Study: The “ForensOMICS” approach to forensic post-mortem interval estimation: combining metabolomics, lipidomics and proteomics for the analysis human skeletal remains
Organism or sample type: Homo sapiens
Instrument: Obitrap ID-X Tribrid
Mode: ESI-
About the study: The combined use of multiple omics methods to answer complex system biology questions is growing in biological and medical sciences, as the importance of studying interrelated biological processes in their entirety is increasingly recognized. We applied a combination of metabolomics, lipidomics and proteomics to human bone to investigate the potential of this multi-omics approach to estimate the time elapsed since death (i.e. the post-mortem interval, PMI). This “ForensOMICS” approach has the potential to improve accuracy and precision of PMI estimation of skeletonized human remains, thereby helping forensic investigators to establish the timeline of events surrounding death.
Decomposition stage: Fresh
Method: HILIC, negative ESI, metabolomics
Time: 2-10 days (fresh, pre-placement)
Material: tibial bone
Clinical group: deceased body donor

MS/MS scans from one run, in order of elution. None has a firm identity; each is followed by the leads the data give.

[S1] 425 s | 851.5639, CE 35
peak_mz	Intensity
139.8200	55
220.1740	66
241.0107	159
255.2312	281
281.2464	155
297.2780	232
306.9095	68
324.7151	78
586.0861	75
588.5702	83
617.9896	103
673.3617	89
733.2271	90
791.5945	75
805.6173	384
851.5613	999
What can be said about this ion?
Ion formula probably C44H84O13P-. The spectrum may be mixed.

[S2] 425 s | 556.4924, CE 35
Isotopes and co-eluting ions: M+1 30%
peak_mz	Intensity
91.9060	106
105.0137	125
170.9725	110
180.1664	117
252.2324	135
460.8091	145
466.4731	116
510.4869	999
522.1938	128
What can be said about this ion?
Ion formula probably C33H66NO5-.

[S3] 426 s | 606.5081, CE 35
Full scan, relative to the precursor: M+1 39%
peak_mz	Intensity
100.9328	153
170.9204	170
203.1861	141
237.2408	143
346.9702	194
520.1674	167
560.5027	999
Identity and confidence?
Ion formula probably C37H68NO5-.

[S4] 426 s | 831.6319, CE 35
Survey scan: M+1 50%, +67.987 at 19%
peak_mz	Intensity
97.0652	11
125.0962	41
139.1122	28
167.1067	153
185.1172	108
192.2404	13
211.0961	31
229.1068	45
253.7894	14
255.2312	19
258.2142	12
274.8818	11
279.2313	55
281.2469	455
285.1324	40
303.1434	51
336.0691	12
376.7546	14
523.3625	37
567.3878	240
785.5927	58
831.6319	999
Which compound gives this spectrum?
Ion formula probably C50H87O9-.

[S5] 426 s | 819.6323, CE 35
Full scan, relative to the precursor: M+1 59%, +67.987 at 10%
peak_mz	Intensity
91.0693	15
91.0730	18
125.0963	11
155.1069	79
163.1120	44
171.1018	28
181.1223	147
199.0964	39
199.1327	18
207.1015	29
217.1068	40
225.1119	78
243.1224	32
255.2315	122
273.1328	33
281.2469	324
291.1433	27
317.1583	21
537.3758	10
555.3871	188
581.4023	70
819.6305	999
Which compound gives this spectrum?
Ion formula probably C49H87O9-.

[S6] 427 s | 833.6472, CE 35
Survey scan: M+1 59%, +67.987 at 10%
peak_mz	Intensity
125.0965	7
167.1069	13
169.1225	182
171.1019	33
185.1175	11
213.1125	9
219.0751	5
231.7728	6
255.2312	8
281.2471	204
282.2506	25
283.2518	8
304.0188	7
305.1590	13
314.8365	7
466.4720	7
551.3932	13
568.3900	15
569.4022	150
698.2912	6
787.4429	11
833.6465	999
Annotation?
Ion formula probably C50H89O9-.

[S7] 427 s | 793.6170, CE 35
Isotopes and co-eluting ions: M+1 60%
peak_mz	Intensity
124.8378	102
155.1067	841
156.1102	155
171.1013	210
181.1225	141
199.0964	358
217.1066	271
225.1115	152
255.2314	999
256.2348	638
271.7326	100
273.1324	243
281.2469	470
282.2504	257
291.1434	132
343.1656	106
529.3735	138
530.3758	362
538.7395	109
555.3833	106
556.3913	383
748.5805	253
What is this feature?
Ion formula probably C47H85O9-.

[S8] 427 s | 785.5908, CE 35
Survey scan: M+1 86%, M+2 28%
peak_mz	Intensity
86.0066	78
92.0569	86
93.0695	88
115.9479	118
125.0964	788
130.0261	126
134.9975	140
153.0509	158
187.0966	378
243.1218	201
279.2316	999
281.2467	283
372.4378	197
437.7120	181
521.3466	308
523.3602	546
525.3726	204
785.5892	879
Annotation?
Ion formula probably C48H81O8-.

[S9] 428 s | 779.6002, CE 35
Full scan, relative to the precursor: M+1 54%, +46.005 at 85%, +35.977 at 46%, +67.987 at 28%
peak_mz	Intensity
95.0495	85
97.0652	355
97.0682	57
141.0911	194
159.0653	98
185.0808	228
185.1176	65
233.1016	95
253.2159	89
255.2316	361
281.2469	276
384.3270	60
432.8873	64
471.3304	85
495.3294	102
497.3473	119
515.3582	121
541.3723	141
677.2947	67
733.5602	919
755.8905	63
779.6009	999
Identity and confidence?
Ion formula probably C46H83O9-.

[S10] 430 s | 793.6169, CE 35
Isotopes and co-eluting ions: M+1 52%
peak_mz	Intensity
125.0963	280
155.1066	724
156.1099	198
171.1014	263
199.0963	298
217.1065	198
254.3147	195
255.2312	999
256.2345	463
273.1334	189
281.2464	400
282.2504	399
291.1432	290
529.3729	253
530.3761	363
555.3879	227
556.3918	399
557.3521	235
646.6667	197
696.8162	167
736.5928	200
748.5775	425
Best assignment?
Fragments: 281.2464 C18H33O2-, 255.2312 C16H31O2-, 199.0963 C10H15O4-, 155.1066 C9H15O2-. Ion formula probably C47H85O9-.

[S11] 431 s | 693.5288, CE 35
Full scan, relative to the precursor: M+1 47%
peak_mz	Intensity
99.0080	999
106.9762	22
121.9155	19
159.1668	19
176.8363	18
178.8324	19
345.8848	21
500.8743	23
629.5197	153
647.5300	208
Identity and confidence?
Ion C41H73O8-, likely [M-H]- of C41H74O8; structure open. Class: Glycerolipids. A better scan would help confirm this.

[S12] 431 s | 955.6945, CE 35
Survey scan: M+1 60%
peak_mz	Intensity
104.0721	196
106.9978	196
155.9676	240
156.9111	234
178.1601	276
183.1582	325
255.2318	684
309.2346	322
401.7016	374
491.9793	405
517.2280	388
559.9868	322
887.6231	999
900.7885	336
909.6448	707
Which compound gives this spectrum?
Mass differences fit C2H6O to 909.6448.

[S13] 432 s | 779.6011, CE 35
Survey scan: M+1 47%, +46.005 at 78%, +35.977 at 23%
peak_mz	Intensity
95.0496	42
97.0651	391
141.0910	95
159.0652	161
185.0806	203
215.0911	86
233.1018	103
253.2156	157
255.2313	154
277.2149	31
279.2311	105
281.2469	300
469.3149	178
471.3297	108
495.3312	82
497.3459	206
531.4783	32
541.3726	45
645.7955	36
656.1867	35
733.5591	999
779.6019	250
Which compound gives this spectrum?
Ion formula probably C46H83O9-.

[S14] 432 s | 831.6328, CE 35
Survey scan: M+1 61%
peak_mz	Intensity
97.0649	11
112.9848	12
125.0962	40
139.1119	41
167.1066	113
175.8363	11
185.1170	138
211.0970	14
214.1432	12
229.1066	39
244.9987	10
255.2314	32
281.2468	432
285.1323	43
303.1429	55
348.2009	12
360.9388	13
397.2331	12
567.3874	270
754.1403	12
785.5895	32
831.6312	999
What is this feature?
Ion formula probably C50H87O9-.

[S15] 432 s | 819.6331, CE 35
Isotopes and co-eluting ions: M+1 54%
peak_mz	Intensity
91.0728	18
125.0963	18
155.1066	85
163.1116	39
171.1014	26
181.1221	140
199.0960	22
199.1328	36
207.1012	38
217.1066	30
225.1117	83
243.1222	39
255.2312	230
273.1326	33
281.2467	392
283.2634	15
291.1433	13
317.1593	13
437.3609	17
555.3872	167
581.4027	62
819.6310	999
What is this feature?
Peaks explained: 555.3872 C31H55O8-, 281.2467 C18H33O2-, 255.2312 C16H31O2-, 225.1117 C12H17O4-, 181.1221 C11H17O2-, 155.1066 C9H15O2-. Ion formula probably C49H87O9-.

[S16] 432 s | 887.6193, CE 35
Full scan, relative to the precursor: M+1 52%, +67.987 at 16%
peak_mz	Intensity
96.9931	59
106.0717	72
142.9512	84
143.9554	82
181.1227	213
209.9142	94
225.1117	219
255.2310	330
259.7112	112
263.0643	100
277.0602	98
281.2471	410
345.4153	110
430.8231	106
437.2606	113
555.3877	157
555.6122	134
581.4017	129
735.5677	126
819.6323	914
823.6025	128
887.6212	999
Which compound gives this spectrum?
Ion formula probably C50H88NaO11-.

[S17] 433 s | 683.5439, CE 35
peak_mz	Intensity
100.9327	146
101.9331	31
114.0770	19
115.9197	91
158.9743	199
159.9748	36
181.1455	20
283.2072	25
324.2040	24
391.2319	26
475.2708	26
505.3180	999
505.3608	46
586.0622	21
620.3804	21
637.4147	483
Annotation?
Ion formula probably C40H75O8-. Some main peaks are unassigned, so the spectrum may be mixed. The spectrum may be mixed.

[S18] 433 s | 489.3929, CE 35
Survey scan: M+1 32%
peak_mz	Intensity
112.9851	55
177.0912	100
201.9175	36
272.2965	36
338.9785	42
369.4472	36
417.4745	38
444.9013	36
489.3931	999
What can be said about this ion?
Composition C31H53O4-; not identified further. A better scan would help confirm this.

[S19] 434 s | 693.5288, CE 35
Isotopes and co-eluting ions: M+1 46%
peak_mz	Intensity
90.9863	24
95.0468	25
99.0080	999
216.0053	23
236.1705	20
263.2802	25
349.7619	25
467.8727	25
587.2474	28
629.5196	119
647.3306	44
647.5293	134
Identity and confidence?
Ion C41H73O8-, likely [M-H]- of C41H74O8; structure open. Class: Glycerolipids. A better scan would help confirm this.

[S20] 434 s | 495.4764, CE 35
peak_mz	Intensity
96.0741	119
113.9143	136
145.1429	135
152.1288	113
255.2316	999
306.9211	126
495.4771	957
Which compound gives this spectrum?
Tentatively the lipid FA 32:0;O (C32H64O3, [M-H]-).

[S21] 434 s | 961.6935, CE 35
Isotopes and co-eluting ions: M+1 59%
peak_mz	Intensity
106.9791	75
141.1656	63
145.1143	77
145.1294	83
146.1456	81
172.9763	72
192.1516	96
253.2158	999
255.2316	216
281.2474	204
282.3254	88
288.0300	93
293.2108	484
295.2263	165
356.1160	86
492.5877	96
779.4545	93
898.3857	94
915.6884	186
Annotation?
Mass differences fit CH2O2 to 915.6884.

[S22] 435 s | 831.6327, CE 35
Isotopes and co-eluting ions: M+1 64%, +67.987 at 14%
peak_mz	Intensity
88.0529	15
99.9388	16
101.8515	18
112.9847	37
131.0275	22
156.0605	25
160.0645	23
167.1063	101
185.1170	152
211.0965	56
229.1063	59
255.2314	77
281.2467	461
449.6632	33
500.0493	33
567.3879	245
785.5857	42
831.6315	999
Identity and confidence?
Fragment formulas: 567.3879 C32H55O8-, 281.2467 C18H33O2-. Ion formula probably C50H87O9-.
